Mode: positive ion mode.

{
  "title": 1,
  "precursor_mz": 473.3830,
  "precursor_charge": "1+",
  "msms": [[55.0545, 212, "C4H7+"], [57.0338, 120, "C3H5O+"], [57.0702, 487, "C4H9+"], [59.0494, 34], [67.0544, 149, "C5H7+"], [69.0700, 184, "C5H9+"], [71.0856, 398, "C5H11+"], [79.0544, 95, "C6H7+"], [81.0698, 322, "C6H9+"], [83.0854, 349, "C6H11+"], [85.1012, 270, "C6H13+"], [89.0596, 181], [93.0698, 34], [95.0855, 468, "C7H11+"], [97.1011, 511, "C7H13+"], [107.0854, 191, "C8H11+"], [109.1011, 221, "C8H13+"], [121.1013, 38], [123.1165, 145, "C9H15+"], [125.0960, 401, "C8H13O+"], [133.0857, 34], [135.1165, 37], [137.1327, 70, "C10H17+"], [151.0965, 122, "C6H15O4+"], [159.1166, 35], [161.1324, 32], [199.1330, 42, "C11H19O3+"], [217.1228, 32], [217.1432, 664, "C11H21O4+"], [233.1150, 44], [239.2370, 235, "C16H31O+"], [299.2575, 35], [313.2734, 999, "C19H37O3+"], [314.2752, 123], [455.3730, 528, "C27H51O5+"], [456.3777, 125]]
}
Best ion formula, uncertain: C27H53O6+. RT 517 s.

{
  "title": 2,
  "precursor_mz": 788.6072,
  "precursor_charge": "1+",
  "msms": [[55.0545, 16], [57.0701, 230, "C4H9+"], [69.0699, 43, "C5H9+"], [71.0855, 292, "C5H11+"], [73.0284, 15], [73.0647, 96, "C4H9O+"], [83.0855, 57, "C6H11+"], [85.1011, 203, "C6H13+"], [87.0440, 114, "C4H7O2+"], [89.0596, 999, "C4H9O2+"], [90.0629, 34], [95.0857, 15], [97.1010, 71, "C7H13+"], [99.1168, 35], [107.0702, 24], [111.1166, 40, "C8H15+"], [113.1321, 18], [117.0909, 97, "C6H13O2+"], [125.1324, 15], [130.0862, 93], [131.0704, 39], [133.0858, 539, "C6H13O3+"], [134.0891, 23], [161.1172, 21], [175.0964, 24], [177.1120, 201, "C8H17O4+"], [184.0730, 28], [221.1384, 34], [269.2841, 19], [283.1752, 18], [284.2674, 15], [313.3094, 54, "C20H41O2+"], [357.3361, 48, "C22H45O3+"], [691.4964, 17], [771.5850, 44], [788.6063, 41, "precursor"]]
}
[M+NH4]+ of C40H82O13; a weak lead is CCCCCCCCCCCCCCCCOCCOCCOCCOCCOCCOCCOCCOCCOCCOCCOCCOCCO or something close to it. Class: Organooxygen compounds. Confidence 0.52. RT 517 s.
Structure candidates for C40H82O13 [M+NH4]+, most likely first: 38% CCCCCCCCCCCCCCCCOCCOCCOCCOCCOCCOCCOCCOCCOCCOCCOCCOCCO; 5% CCCCCCCCC(CCCCCC)COCCOCCOCCOCCOCCOCCOCCOCCOCCOCCOCCOCCO; 4% CCCCCCCCCCCCC(CC)COCCOCCOCCOCCOCCOCCOCCOCCOCCOCCOCCOCCO; 53% other

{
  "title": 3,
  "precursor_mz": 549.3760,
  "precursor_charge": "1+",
  "msms": [[55.0546, 10, "C4H7+"], [57.0701, 35, "C4H9+"], [67.0544, 27, "C5H7+"], [69.0700, 18, "C5H9+"], [71.0855, 39, "C5H11+"], [81.0699, 37, "C6H9+"], [83.0854, 25, "C6H11+"], [85.1012, 25, "C6H13+"], [87.0443, 9, "C4H7O2+"], [89.0595, 46], [95.0493, 9, "C6H7O+"], [95.0855, 34, "C7H11+"], [97.1011, 22, "C7H13+"], [101.0598, 8, "C5H9O2+"], [107.0854, 18, "C8H11+"], [109.1013, 27, "C8H13+"], [119.0859, 8, "C9H11+"], [121.1010, 22, "C9H13+"], [123.1166, 10, "C9H15+"], [125.0961, 8, "C8H13O+"], [133.0854, 29], [149.0958, 10, "C10H13O+"], [155.0703, 27, "C8H11O3+"], [173.0809, 87, "C8H13O4+"], [181.0003, 8], [211.0938, 150, "C9H16NaO4+"], [267.1201, 10, "C12H20NaO5+"], [305.1591, 41, "C14H25O7+"], [321.1673, 9, "C16H26NaO5+"], [339.2901, 42, "C21H39O3+"], [369.3148, 8], [397.2942, 16, "C23H41O5+"], [405.3567, 21, "C23H49O5+"], [419.2743, 33], [531.3765, 10], [549.3772, 999, "precursor"]]
}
Best ion formula, uncertain: C30H54NaO7+. RT 517 s.

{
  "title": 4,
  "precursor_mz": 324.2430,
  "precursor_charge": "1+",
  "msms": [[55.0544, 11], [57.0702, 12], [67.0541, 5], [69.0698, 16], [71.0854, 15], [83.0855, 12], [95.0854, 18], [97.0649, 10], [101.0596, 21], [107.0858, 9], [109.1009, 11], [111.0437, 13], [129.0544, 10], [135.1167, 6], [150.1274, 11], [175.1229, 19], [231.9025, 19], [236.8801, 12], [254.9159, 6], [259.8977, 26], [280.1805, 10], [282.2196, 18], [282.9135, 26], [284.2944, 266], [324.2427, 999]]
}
Best ion formula, uncertain: C21H30N3+. RT 517 s.

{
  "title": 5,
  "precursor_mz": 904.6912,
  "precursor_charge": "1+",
  "msms": [[70.0979, 10], [71.0854, 19], [81.0698, 20], [85.1010, 20], [87.0441, 52, "C4H7O2+"], [89.0596, 29], [95.0853, 19], [97.1009, 45, "C7H13+"], [99.0804, 30], [100.0755, 71], [101.0961, 126, "C6H13O+"], [115.0752, 34], [115.1116, 777, "C7H15O+"], [116.1151, 32], [117.0909, 370, "C6H13O2+"], [125.0955, 12], [133.0858, 23], [156.1380, 63, "C9H18NO+"], [158.1177, 25], [159.1379, 25], [173.1535, 999, "C10H21O2+"], [174.1568, 45], [175.1326, 94, "C9H19O3+"], [191.1641, 20], [231.1952, 140, "C13H27O3+"], [233.1743, 41, "C12H25O4+"]]
}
Best ion formula, uncertain: C46H98NO15+. Class: Organooxygen compounds. Confidence 0.66. RT 518 s.
Structure candidates for C46H94O15 [M+NH4]+, most likely first: 43% CCCCOCC(C)OCC(C)OCC(C)OCC(C)OCC(C)OCC(C)OCC(C)OCC(C)OCC(C)OCC(C)OCC(C)OCC(C)OCC(C)OCC(C)O; 9% CCCCOC(C)COC(C)COC(C)COC(C)COC(C)COC(C)COC(C)COC(C)COC(C)COC(C)COC(C)COC(C)COC(C)COC(C)CO; 48% other

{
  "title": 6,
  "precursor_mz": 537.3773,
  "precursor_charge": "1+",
  "msms": [[55.0544, 39, "C4H7+"], [57.0701, 206, "C4H9+"], [67.0543, 73, "C5H7+"], [69.0698, 35, "C5H9+"], [71.0855, 190, "C5H11+"], [81.0698, 133, "C6H9+"], [83.0855, 108, "C6H11+"], [85.1011, 124, "C6H13+"], [87.0440, 249, "C4H7O2+"], [89.0596, 70], [91.0540, 48, "C7H7+"], [93.0699, 50, "C7H9+"], [95.0854, 170, "C7H11+"], [97.1010, 47, "C7H13+"], [99.0076, 26, "C4H3O3+"], [105.0699, 24, "C8H9+"], [107.0492, 24, "C7H7O+"], [107.0854, 47, "C8H11+"], [109.0284, 28, "C6H5O2+"], [109.1009, 92, "C8H13+"], [111.0803, 25, "C7H11O+"], [119.0854, 52, "C9H11+"], [121.0647, 32, "C8H9O+"], [123.1166, 36, "C9H15+"], [133.0857, 24], [133.1011, 161, "C10H13+"], [151.1115, 67, "C10H15O+"], [161.0960, 112, "C11H13O+"], [179.1068, 69, "C11H15O2+"], [189.0911, 62, "C12H13O2+"], [197.1172, 26, "C11H17O3+"], [207.1014, 31, "C12H15O3+"], [225.1116, 116, "C12H17O4+"], [239.2375, 40, "C16H31O+"], [281.1374, 27, "C15H21O5+"], [537.3777, 999, "precursor"]]
}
Best ion formula, uncertain: C29H54NaO7+. RT 518 s.

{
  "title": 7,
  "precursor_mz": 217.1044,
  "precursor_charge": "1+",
  "msms": [[55.0545, 107, "C4H7+"], [57.0338, 47, "C3H5O+"], [67.0543, 27, "C5H7+"], [69.0333, 9, "C4H5O+"], [69.0698, 24, "C5H9+"], [69.9769, 25], [79.0541, 40, "C6H7+"], [81.0699, 44, "C6H9+"], [83.0491, 9, "C5H7O+"], [83.0854, 62, "C6H11+"], [95.0854, 23, "C7H11+"], [97.1011, 208, "C7H13+"], [107.0854, 69, "C8H11+"], [109.1009, 9, "C8H13+"], [125.0960, 133, "C8H13O+"], [125.9638, 10], [135.1168, 8], [135.9261, 46], [143.1064, 21, "C8H15O2+"], [147.1160, 8], [151.9398, 10], [153.9366, 123], [155.0701, 10], [155.9749, 14], [161.1325, 17], [163.1478, 20], [171.9471, 21], [174.9569, 7], [175.1116, 10], [176.0931, 7], [176.9529, 98], [178.9906, 26], [194.9627, 9], [198.1491, 8], [198.1847, 7], [217.1042, 999, "precursor"]]
}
Likely formula C8H18O5 ([M+Na]+, ion C8H18NaO5+). Confidence 0.75. RT 518 s.

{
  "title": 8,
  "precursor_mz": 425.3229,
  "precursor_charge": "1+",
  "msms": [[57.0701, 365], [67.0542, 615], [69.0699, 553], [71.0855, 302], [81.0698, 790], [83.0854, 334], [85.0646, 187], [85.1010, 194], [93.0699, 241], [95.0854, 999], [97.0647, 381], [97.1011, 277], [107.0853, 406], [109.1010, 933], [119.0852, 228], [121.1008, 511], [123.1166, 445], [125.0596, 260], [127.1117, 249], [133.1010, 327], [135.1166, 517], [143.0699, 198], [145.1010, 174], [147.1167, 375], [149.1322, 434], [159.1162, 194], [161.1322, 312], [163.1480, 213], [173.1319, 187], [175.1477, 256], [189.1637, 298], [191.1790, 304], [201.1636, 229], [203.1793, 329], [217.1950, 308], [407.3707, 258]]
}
Fragments with one fitting formula: 173.1319 C13H17+, 163.1480 C12H19+, 161.1322 C12H17+, 159.1162 C12H15+, 149.1322 C11H17+, 147.1167 C11H15+, 145.1010 C11H13+, 143.0699 C7H11O3+, 135.1166 C10H15+, 133.1010 C10H13+, 127.1117 C8H15O+, 125.0596 C7H9O2+, 123.1166 C9H15+, 121.1008 C9H13+, 119.0852 C9H11+, 109.1010 C8H13+, 107.0853 C8H11+, 97.1011 C7H13+, 97.0647 C6H9O+, 95.0854 C7H11+, 93.0699 C7H9+, 85.1010 C6H13+, 85.0646 C5H9O+, 83.0854 C6H11+, 81.0698 C6H9+, 71.0855 C5H11+, 69.0699 C5H9+, 67.0542 C5H7+, 57.0701 C4H9+. Formula: undetermined. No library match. RT 519 s.

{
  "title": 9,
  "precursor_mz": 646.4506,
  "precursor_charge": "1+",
  "msms": [[55.0546, 70, "C4H7+"], [57.0701, 189, "C4H9+"], [67.0544, 79, "C5H7+"], [69.0700, 82, "C5H9+"], [71.0856, 163, "C5H11+"], [81.0699, 175, "C6H9+"], [83.0855, 231, "C6H11+"], [85.1011, 102, "C6H13+"], [89.0595, 109], [95.0853, 155, "C7H11+"], [97.1011, 279, "C7H13+"], [101.0593, 83, "C5H9O2+"], [107.0854, 84, "C8H11+"], [109.1011, 119, "C8H13+"], [111.0439, 193, "C6H7O2+"], [111.0803, 72, "C7H11O+"], [125.0959, 320, "C8H13O+"], [129.0545, 126, "C6H9O3+"], [133.0856, 76], [137.1326, 68, "C10H17+"], [175.0961, 97, "C8H15O4+"], [185.0808, 411, "C9H13O4+"], [189.1119, 390, "C9H17O4+"], [213.1120, 298, "C11H17O4+"], [227.1275, 999, "C12H19O4+"], [245.1379, 230, "C12H21O5+"], [311.2941, 158, "C20H39O2+"], [313.2736, 121, "C19H37O3+"], [355.1743, 154, "C18H27O7+"], [373.1845, 283, "C18H29O8+"], [441.3212, 296, "C25H45O6+"], [455.3343, 77], [483.3676, 800, "C28H51O6+"], [484.3728, 118], [611.4154, 128, "C34H59O9+"], [646.4429, 202]]
}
Best ion formula, uncertain: C34H64NO10+. RT 521 s.

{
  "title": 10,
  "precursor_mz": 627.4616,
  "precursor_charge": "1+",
  "msms": [[57.0701, 199, "C4H9+"], [59.0494, 78, "C3H7O+"], [69.0699, 115, "C5H9+"], [71.0856, 202, "C5H11+"], [81.0699, 155, "C6H9+"], [83.0855, 120, "C6H11+"], [85.1010, 137, "C6H13+"], [87.0440, 130, "C4H7O2+"], [89.0596, 174], [95.0854, 298, "C7H11+"], [97.1010, 122, "C7H13+"], [103.0389, 189, "C4H7O3+"], [107.0855, 154, "C8H11+"], [109.1010, 162, "C8H13+"], [119.0856, 89, "C9H11+"], [121.1009, 116, "C9H13+"], [123.1166, 78, "C9H15+"], [125.0960, 69, "C8H13O+"], [133.0862, 81], [133.1011, 81, "C10H13+"], [135.1168, 89, "C10H15+"], [137.1323, 75, "C10H17+"], [145.1010, 74, "C11H13+"], [147.1164, 142, "C11H15+"], [149.1325, 182, "C11H17+"], [155.1430, 78, "C10H19O+"], [159.1165, 109, "C12H15+"], [161.1324, 177, "C12H17+"], [163.1478, 73, "C12H19+"], [173.1322, 92, "C13H17+"], [175.1481, 116, "C13H19+"], [299.2006, 71, "C20H27O2+"], [421.3446, 129, "C30H45O+"], [439.3566, 999, "C30H47O2+"], [440.3610, 173], [609.4479, 70]]
}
Ion formula C39H63O6+; adduct and structure open. This scan alone may not settle the call. Confidence 0.91. RT 521 s.

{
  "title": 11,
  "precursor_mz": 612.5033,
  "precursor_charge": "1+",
  "msms": [[57.0701, 271, "C4H9+"], [69.0698, 41, "C5H9+"], [71.0855, 294, "C5H11+"], [73.0647, 72, "C4H9O+"], [81.0697, 19], [83.0854, 59, "C6H11+"], [85.1011, 208, "C6H13+"], [87.0439, 54, "C4H7O2+"], [89.0596, 999], [90.0629, 23], [95.0854, 22], [97.1011, 70, "C7H13+"], [99.1168, 36], [107.0703, 25], [111.1167, 42, "C8H15+"], [113.1322, 16], [117.0908, 55, "C6H13O2+"], [125.1321, 20], [130.0861, 73], [131.0700, 16], [133.0857, 577], [134.0889, 17], [177.1119, 198], [221.1380, 42], [239.1484, 16], [269.2832, 20], [283.1751, 28], [283.2621, 31], [284.2660, 20], [313.3093, 71, "C20H41O2+"], [327.2002, 18], [357.3346, 37], [371.2269, 70, "C16H35O9+"], [595.4774, 109, "C32H67O9+"], [596.4791, 23], [612.5021, 33, "precursor"]]
}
[M+NH4]+ of C32H66O9; a weak lead is CCCCCCCCCCCCCCCCOCCOCCOCCOCCOCCOCCOCCOCCO or something close to it. Class: Organooxygen compounds. Confidence 0.68. RT 523 s.
Structure candidates for C32H66O9 [M+NH4]+, most likely first: 68% CCCCCCCCCCCCCCCCOCCOCCOCCOCCOCCOCCOCCOCCO; 32% other

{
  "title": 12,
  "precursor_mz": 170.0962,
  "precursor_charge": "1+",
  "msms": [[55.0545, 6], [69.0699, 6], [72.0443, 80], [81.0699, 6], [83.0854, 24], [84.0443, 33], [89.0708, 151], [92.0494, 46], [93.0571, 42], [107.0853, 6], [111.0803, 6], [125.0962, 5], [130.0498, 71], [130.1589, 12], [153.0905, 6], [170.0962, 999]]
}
Ion formula C12H12N+; adduct and structure open. RT 524 s.

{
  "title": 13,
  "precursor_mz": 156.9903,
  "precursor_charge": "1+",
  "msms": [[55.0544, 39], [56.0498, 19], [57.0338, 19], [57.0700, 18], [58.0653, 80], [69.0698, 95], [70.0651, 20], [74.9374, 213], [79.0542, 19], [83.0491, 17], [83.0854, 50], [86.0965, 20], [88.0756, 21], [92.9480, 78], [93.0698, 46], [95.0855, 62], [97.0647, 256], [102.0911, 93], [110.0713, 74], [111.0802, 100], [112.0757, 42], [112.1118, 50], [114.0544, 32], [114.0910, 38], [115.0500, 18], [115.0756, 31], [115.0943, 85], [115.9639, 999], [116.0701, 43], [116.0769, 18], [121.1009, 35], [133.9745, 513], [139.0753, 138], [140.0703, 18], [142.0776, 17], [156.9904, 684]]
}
Reads as inorganic or metal-containing ion. This scan alone may not settle the call. Confidence 0.78. RT 526 s.

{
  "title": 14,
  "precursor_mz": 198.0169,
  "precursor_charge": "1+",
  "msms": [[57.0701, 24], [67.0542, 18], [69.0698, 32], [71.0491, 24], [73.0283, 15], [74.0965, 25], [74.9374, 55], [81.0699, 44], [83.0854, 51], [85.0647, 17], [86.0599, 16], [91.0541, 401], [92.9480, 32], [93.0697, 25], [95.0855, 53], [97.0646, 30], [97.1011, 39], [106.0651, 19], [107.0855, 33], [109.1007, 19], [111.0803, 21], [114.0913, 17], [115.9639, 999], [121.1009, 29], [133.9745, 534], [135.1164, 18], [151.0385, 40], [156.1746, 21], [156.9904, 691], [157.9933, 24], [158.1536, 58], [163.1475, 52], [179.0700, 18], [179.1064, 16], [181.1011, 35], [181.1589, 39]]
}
Formula: undetermined. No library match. RT 526 s.

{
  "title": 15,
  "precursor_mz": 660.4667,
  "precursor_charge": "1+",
  "msms": [[55.0545, 87, "C4H7+"], [57.0701, 127, "C4H9+"], [59.0494, 111, "C3H7O+"], [67.0543, 99, "C5H7+"], [69.0699, 186, "C5H9+"], [71.0855, 152, "C5H11+"], [81.0697, 184, "C6H9+"], [83.0854, 305, "C6H11+"], [85.1010, 94, "C6H13+"], [95.0854, 268, "C7H11+"], [97.0648, 71, "C6H9O+"], [97.1011, 251, "C7H13+"], [107.0853, 98, "C8H11+"], [109.1010, 142, "C8H13+"], [111.0803, 169, "C7H11O+"], [123.1167, 80, "C9H15+"], [125.0597, 74, "C7H9O2+"], [125.0959, 397, "C8H13O+"], [137.1324, 71, "C10H17+"], [143.0702, 337, "C7H11O3+"], [157.0860, 137, "C8H13O3+"], [161.0809, 94, "C7H13O4+"], [175.0964, 303, "C8H15O4+"], [189.1119, 354, "C9H17O4+"], [199.0963, 399, "C10H15O4+"], [213.1118, 621, "C11H17O4+"], [227.1275, 999, "C12H19O4+"], [245.1380, 81, "C12H21O5+"], [313.2732, 100, "C19H37O3+"], [369.1902, 520], [387.2009, 569, "C19H31O8+"], [455.3373, 301, "C26H47O6+"], [469.3525, 260, "C27H49O6+"], [483.3675, 324, "C28H51O6+"], [625.4297, 384, "C35H61O9+"], [626.4332, 78]]
}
Best ion formula, uncertain: C35H66NO10+. RT 527 s.

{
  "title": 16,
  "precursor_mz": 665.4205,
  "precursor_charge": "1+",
  "msms": [[55.0544, 17, "C4H7+"], [57.0337, 36, "C3H5O+"], [57.0701, 29, "C4H9+"], [59.0494, 219, "C3H7O+"], [69.0699, 23, "C5H9+"], [69.9742, 16], [71.0855, 25, "C5H11+"], [73.0645, 18, "C4H9O+"], [81.0698, 30, "C6H9+"], [83.0855, 33, "C6H11+"], [87.0438, 25, "C4H7O2+"], [89.0595, 29], [95.0854, 24, "C7H11+"], [97.1013, 21, "C7H13+"], [109.1015, 19, "C8H13+"], [111.0801, 17, "C7H11O+"], [115.0754, 34, "C6H11O2+"], [117.0908, 92, "C6H13O2+"], [125.0960, 22, "C8H13O+"], [143.0700, 23, "C7H11O3+"], [175.1327, 50, "C9H19O3+"], [183.0622, 33, "C7H12NaO4+"], [189.1122, 22, "C9H17O4+"], [197.0785, 30, "C8H14NaO4+"], [199.0957, 15, "C10H15O4+"], [211.0935, 46, "C9H16NaO4+"], [213.1109, 17], [227.1267, 22, "C12H19O4+"], [233.1748, 20, "C12H25O4+"], [309.2780, 53, "C20H37O2+"], [311.2937, 88, "C20H39O2+"], [409.1826, 87, "C19H30NaO8+"], [477.3152, 47], [491.3349, 51], [505.3495, 60, "C28H50NaO6+"], [665.4201, 999, "precursor"]]
}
Best ion formula, uncertain: C35H62NaO10+. RT 527 s.

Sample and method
Source given for the study: built environment
Instrument: Q Exactive
Sample: material: both metal part and wood surrounding (darkish area) surface swab; setting: research building; extract: 50% ethanol; method: C18 positive ESI Q Exactive Plus; surface location: MensRestroom_DoorHandle
Data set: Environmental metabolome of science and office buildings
